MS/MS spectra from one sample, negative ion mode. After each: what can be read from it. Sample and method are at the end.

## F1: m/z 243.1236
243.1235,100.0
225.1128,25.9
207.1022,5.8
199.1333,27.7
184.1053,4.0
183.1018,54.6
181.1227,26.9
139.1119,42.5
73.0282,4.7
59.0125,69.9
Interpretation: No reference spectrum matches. No formula scored well. Neutral losses: H2O to 225.1128, CO2 to 199.1333, C2H4O2 to 183.1018. Energy setting: 27.5.

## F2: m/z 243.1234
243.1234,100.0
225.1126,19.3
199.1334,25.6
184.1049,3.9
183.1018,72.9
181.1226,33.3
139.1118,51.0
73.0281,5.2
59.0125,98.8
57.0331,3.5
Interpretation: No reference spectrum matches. No formula scored well. Neutral losses: H2O to 225.1126, CO2 to 199.1334, C2H4O2 to 183.1018. Energy setting: 27.5.

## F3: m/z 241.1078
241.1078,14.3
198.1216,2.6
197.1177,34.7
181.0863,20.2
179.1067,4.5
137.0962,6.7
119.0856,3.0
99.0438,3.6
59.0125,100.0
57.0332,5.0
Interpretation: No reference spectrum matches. No formula scored well. Neutral losses: CO2 to 197.1177, C2H4O2 to 181.0863. Energy setting: 27.5.

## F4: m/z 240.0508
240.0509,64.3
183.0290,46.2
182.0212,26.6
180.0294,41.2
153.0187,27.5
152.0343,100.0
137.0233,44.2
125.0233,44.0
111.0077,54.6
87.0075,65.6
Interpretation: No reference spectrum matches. No formula scored well. Neutral losses: C2H4O2 to 180.0294, C5H7NO3 to 111.0077. Energy setting: 27.5.

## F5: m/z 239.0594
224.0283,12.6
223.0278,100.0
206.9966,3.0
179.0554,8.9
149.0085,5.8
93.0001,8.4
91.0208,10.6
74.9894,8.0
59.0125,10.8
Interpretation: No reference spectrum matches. Tentative formulas, best first: C8H15O6S- (score 0.19, explains 27%). Energy setting: 27.5.

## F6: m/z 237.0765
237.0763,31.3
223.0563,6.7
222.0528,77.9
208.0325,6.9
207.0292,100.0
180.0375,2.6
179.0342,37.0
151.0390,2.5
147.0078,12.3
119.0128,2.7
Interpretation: [M-H]- of C12H14O5; probably Methyl sinapate, COC(=O)C=Cc1cc(OC)c(O)c(OC)c1 or a near isomer. Estimated probability 0.74. Energy setting: 27.5.
Peak formulas, by exact mass: m/z 179.0342 C9H7O4- loss of C3H6O | m/z 207.0292 C10H7O5- loss of C2H6 | m/z 222.0528 C11H10O5-• | m/z 237.0763 C12H13O5- precursor
Structure candidates for C12H14O5 [M-H]-, most likely first: 0.35 Methyl sinapate, COC(=O)C=Cc1cc(OC)c(O)c(OC)c1 | 0.65 not listed

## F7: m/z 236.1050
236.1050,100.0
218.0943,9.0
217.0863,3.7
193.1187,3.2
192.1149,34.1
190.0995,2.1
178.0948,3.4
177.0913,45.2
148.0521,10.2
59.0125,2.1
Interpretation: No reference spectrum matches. No formula scored well. Neutral losses: H2O to 218.0943, CO2 to 192.1149. Energy setting: 27.5.

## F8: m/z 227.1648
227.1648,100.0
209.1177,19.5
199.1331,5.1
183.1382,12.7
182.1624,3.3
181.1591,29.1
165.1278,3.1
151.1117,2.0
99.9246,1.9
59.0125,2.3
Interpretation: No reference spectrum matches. No formula scored well. Neutral losses: C2H4 to 199.1331, CH2O2 to 181.1591. Energy setting: 27.5.

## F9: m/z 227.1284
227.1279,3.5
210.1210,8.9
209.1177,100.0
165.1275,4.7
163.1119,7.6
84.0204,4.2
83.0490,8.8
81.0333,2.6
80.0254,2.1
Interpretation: Best ion formula, uncertain: C12H19O4-. This spectrum alone may not be enough to confirm it. Estimated probability 0.68. Energy setting: 27.5.
Peak formulas, by exact mass: m/z 163.1119 C11H15O- loss of CH2O2 + H2O | m/z 165.1275 C11H17O- loss of CH2O3 | m/z 209.1177 C12H17O3- loss of H2O | m/z 227.1279 C12H19O4- precursor

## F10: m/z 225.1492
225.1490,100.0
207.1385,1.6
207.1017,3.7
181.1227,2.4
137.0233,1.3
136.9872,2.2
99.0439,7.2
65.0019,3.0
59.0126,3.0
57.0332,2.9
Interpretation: Composition C13H21O3-; not identified further. Energy setting: 27.5.

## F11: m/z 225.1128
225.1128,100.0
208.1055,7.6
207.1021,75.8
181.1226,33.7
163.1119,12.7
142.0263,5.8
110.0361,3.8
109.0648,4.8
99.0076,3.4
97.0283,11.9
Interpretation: Best ion formula, uncertain: C12H17O4-. This spectrum alone may not be enough to confirm it. Estimated probability 0.74. Energy setting: 27.5.
Peak formulas, by exact mass: m/z 163.1119 C11H15O- loss of CH2O3 | m/z 181.1226 C11H17O2- loss of CO2 | m/z 207.1021 C12H15O3- loss of H2O | m/z 225.1128 C12H17O4- precursor

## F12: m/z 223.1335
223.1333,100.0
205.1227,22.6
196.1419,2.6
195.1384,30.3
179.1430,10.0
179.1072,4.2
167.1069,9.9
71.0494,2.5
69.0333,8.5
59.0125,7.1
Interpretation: Best ion formula, uncertain: C13H19O3-. This spectrum alone may not be enough to confirm it. Estimated probability 0.68. Energy setting: 27.5.
Peak formulas, by exact mass: m/z 71.0494 C4H7O- | m/z 167.1069 C10H15O2- loss of C3H4O | m/z 179.1072 C11H15O2- loss of C2H4O | m/z 195.1384 C12H19O2- loss of CO | m/z 205.1227 C13H17O2- loss of H2O | m/z 223.1333 C13H19O3- precursor

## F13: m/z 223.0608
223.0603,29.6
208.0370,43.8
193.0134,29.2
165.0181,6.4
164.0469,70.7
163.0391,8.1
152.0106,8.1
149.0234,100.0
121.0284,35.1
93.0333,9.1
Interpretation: Best ion formula, uncertain: C11H11O5-. This spectrum alone may not be enough to confirm it. Energy setting: 27.5.

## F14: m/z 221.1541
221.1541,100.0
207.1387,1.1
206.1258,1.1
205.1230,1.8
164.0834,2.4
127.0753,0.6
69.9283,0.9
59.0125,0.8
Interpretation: Best ion formula, uncertain: C14H21O2-. This spectrum alone may not be enough to confirm it. Estimated probability 0.66. Energy setting: 27.5.
Peak formulas, by exact mass: m/z 164.0834 C10H12O2-• | m/z 205.1230 C13H17O2- loss of CH4 | m/z 207.1387 C13H19O2- loss of CH2 | m/z 221.1541 C14H21O2- precursor

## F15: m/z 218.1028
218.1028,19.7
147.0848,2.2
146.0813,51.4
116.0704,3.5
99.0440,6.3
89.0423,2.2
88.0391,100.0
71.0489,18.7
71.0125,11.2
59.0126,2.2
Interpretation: Composition C9H16NO5-; not identified further. Energy setting: 27.5.
